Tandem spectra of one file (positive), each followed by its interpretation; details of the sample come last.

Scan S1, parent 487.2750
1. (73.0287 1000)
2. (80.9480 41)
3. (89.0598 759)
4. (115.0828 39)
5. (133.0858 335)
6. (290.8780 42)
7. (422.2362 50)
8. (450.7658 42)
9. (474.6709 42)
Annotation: Best ion formula, uncertain: C21H43O12+. Eluted at 1.8 min.
Structure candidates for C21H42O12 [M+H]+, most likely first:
- O=COCCOCCOCCOCCOCCOCCOCCOCCOCCOCCO (in silico) 0.14
- something else 0.86
Fragment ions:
- 89.0598 C4H9O2+
- 73.0287 C3H5O2+

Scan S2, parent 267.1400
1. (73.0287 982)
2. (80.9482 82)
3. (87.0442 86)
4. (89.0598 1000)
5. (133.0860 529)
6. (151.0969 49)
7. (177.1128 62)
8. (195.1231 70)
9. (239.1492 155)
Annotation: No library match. Formula: undetermined. Fragments with one fitting formula: 89.0598 C4H9O2+, 87.0442 C4H7O2+, 73.0287 C3H5O2+. Eluted at 1.8 min.

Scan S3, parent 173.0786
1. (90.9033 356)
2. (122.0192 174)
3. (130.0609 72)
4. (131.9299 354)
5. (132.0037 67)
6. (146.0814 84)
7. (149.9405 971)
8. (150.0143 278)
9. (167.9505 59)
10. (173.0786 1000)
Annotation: Best ion formula, uncertain: C6H14NaO4+. Some main peaks are unassigned, so the spectrum may be mixed. Eluted at 1.8 min.

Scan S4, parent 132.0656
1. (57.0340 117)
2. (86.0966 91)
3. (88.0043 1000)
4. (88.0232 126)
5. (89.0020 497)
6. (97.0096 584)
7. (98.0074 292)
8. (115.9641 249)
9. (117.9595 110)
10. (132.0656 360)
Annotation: Best ion formula, uncertain: C5H10NO3+. This spectrum alone may not be enough to confirm it. Some main peaks are unassigned, so the spectrum may be mixed. Eluted at 1.8 min.

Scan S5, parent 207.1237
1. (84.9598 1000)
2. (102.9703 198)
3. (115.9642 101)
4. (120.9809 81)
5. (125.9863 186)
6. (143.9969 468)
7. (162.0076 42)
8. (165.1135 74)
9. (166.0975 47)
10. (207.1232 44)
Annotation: Best ion formula, uncertain: C10H15N4O+. This ion alone may not settle the call. Some main peaks are unassigned, so the spectrum may be mixed. Eluted at 1.8 min.

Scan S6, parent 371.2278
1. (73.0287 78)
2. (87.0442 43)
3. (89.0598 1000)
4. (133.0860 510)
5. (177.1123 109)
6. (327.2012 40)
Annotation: Best ion formula, uncertain: C16H35O9+. Eluted at 1.8 min.
Fragment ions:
- 177.1123 C8H17O4+
- 89.0598 C4H9O2+
- 87.0442 C4H7O2+
- 73.0287 C3H5O2+

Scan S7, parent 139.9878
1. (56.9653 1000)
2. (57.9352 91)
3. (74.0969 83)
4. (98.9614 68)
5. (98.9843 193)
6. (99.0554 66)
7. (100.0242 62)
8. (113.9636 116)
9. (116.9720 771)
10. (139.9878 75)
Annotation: Likely inorganic or metal-containing ion. Eluted at 1.9 min.

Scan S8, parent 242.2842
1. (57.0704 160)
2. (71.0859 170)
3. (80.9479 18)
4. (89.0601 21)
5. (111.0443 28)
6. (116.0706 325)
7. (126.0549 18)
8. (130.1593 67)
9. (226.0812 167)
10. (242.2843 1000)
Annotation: Ion formula C16H36N+; adduct and structure open. Eluted at 1.9 min.

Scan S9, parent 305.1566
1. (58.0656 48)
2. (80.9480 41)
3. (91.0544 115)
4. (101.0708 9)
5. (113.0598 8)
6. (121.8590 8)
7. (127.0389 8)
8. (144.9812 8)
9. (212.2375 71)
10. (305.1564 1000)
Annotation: Ion formula C12H26NaO7+; adduct and structure open. This ion alone may not settle the call. Eluted at 1.9 min.

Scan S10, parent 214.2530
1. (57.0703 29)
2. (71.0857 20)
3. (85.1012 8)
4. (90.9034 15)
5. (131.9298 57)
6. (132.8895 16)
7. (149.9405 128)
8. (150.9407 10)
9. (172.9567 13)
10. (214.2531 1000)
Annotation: Best ion formula, uncertain: C14H32N+. Eluted at 1.9 min.

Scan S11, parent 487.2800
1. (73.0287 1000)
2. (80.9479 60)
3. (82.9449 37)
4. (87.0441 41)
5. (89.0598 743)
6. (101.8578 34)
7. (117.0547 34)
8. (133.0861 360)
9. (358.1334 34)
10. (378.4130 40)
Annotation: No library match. Ranked ion formulas (unconfirmed): C27H39N2O6+ (score 0.25, explains 68%); C25H44O7P+ (score 0.20, explains 68%). Fragments with one fitting formula: 89.0598 C4H9O2+, 73.0287 C3H5O2+. Eluted at 2.0 min.

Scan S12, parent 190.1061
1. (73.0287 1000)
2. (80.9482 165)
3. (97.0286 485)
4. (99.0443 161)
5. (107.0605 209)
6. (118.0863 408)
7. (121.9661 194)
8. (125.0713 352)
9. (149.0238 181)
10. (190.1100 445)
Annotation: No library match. Ranked ion formulas (unconfirmed): C8H16NO4+ (score 0.12, explains 51%). Fragments with one fitting formula: 125.0713 C6H9N2O+, 118.0863 C5H12NO2+, 107.0605 C6H7N2+, 99.0443 C5H7O2+, 73.0287 C3H5O2+. Eluted at 2.0 min.

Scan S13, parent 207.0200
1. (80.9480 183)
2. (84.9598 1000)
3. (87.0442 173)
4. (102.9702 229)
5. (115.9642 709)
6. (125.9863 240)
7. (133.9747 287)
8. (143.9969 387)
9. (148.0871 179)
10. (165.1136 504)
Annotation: Probably not a sample metabolite as such: calcium adduct ion, CaC8H9NO3+. Eluted at 2.0 min.

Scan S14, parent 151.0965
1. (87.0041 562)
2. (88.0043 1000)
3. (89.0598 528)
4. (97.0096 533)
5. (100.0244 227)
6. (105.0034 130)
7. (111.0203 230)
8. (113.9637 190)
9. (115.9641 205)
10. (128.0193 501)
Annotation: Ion formula C6H15O4+; adduct and structure open. Some main peaks are unassigned, so the spectrum may be mixed. Eluted at 2.1 min.

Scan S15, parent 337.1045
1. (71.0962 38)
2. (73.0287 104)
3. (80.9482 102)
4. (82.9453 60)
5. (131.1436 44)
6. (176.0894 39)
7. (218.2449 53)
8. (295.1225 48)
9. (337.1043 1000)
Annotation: Ion formula C18H18NaO5+; adduct and structure open. This ion alone may not settle the call. Eluted at 2.1 min.

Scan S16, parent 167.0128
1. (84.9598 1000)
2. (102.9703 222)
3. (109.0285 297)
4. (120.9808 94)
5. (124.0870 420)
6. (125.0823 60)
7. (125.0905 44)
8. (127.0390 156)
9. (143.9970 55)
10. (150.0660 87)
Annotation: Probably not a sample metabolite as such: calcium adduct ion, CaC5H7N2O2+. Eluted at 2.1 min.

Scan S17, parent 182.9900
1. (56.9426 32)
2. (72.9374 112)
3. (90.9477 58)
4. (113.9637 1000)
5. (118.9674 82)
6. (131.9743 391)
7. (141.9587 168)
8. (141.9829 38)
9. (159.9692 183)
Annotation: Likely inorganic or metal-containing ion. Eluted at 2.1 min.

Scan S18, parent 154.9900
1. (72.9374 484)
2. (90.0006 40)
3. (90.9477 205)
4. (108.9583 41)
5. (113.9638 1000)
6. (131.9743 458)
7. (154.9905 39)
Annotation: Likely inorganic or metal-containing ion. Eluted at 2.1 min.

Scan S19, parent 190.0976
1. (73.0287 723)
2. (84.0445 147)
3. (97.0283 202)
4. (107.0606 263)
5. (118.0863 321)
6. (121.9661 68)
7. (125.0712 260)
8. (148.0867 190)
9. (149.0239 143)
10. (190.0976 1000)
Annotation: Ion formula C10H12N3O+; adduct and structure open. This scan alone may not settle the call. Eluted at 2.2 min.

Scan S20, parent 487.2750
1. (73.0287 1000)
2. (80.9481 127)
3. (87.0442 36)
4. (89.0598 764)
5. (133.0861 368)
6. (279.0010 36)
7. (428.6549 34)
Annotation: Best ion formula, uncertain: C21H43O12+. Eluted at 2.2 min.
Structure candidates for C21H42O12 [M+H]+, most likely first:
- O=COCCOCCOCCOCCOCCOCCOCCOCCOCCOCCO (in silico) 0.14
- something else 0.86
Fragment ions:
- 89.0598 C4H9O2+
- 73.0287 C3H5O2+

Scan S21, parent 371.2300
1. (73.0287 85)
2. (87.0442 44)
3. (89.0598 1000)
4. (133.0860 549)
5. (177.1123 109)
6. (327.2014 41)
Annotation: Tentatively Octaethylene glycol, OCCOCCOCCOCCOCCOCCOCCOCCO (C16H34O9, [M+H]+). Eluted at 2.2 min.
Structure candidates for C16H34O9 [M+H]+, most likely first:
- Octaethylene glycol, OCCOCCOCCOCCOCCOCCOCCOCCO 0.66
- something else 0.34
Fragment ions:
- 327.2014 C14H31O8+ (loss of C2H4O)
- 177.1123 C8H17O4+
- 89.0598 C4H9O2+
- 87.0442 C4H7O2+
- 73.0287 C3H5O2+

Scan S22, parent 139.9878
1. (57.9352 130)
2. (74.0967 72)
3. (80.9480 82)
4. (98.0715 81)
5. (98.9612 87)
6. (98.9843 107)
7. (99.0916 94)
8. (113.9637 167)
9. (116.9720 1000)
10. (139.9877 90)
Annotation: Probably not a sample metabolite as such: nickel adduct ion, NiC4H6N2+. Eluted at 2.2 min.

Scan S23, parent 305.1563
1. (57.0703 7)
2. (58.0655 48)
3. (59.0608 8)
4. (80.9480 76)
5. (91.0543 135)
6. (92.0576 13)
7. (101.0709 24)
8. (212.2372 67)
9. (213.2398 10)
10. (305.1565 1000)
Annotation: Ion formula C12H26NaO7+; adduct and structure open. This ion alone may not settle the call. Eluted at 2.3 min.

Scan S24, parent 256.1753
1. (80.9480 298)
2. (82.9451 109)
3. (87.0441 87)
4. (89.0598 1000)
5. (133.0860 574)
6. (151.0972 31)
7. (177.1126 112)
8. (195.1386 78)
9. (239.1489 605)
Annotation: Likely pentaethylene glycol, OCCOCCOCCOCCOCCO or a close isomer (C10H22O6, [M+NH4]+). Class: Organooxygen compounds. Eluted at 2.3 min.
Structure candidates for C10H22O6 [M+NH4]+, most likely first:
- pentaethylene glycol, OCCOCCOCCOCCOCCO 0.44
- something else 0.56
Fragment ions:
- 239.1489 C10H23O6+ (loss of NH3)
- 177.1126 C8H17O4+ (loss of C2H9NO2)
- 89.0598 C4H9O2+
- 87.0441 C4H7O2+

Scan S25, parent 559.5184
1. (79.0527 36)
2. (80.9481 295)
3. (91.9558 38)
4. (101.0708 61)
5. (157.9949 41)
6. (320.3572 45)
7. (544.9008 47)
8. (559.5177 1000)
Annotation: Likely inorganic or metal-containing ion. This scan alone may not settle the call. Eluted at 2.3 min.

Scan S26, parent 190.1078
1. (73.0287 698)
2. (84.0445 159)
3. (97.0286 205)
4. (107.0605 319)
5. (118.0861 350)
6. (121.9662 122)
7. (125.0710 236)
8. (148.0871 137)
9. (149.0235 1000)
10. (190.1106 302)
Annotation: Best ion formula, uncertain: C9H12N5+. This spectrum alone may not be enough to confirm it. Eluted at 2.3 min.

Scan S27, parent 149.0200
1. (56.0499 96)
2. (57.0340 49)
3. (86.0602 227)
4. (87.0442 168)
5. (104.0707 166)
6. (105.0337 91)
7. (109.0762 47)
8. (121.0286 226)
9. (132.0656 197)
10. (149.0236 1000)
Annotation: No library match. Formula: undetermined. Fragments with one fitting formula: 57.0340 C3H5O+. Eluted at 2.3 min.

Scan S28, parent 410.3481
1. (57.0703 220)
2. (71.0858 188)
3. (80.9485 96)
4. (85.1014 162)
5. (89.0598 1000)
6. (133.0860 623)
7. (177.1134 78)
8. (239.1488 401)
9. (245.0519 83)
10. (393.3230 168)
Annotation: Tentatively 2-[2-[2-[2-(2-undecoxyethoxy)ethoxy]ethoxy]ethoxy]ethanol, CCCCCCCCCCCOCCOCCOCCOCCOCCO or a related isomer (C21H44O6, [M+NH4]+). Class: Organooxygen compounds. Eluted at 2.4 min.
Structure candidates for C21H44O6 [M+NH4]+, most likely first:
- 2-[2-[2-[2-(2-undecoxyethoxy)ethoxy]ethoxy]ethoxy]ethanol, CCCCCCCCCCCOCCOCCOCCOCCOCCO 0.35
- CC(C)CCCCCCCCOCCOCCOCCOCCOCCO 0.06
- CCCCCCCC(C)CCOCCOCCOCCOCCOCCO 0.05
- CCC(C)CCCCCCCOCCOCCOCCOCCOCCO 0.05
- something else 0.49
Fragment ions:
- 393.3230 C21H45O6+ (loss of NH3)
- 239.1488 C10H23O6+
- 85.1014 C6H13+
- 71.0858 C5H11+
- 57.0703 C4H9+

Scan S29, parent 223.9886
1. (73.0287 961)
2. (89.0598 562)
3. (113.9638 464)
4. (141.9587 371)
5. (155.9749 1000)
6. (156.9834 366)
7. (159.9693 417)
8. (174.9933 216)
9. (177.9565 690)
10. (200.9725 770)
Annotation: Likely inorganic or metal-containing ion. Eluted at 2.4 min.

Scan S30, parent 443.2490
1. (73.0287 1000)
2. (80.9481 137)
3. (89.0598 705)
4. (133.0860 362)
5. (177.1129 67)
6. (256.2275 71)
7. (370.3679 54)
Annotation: Likely formula C19H38O11 ([M+H]+, ion C19H39O11+). Eluted at 2.4 min.
Structure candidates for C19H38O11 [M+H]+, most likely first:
- O=COCCOCCOCCOCCOCCOCCOCCOCCOCCO (in silico) 0.17
- O=C(O)CCOCCOCCOCCOCCOCCOCCOCCOCCO 0.05
- something else 0.78
Fragment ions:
- 177.1129 C8H17O4+
- 89.0598 C4H9O2+
- 73.0287 C3H5O2+

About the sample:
Mass spectrometer: Q Exactive
Run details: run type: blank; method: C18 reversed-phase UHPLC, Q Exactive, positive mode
Data set: EMP 500 Metabolomics
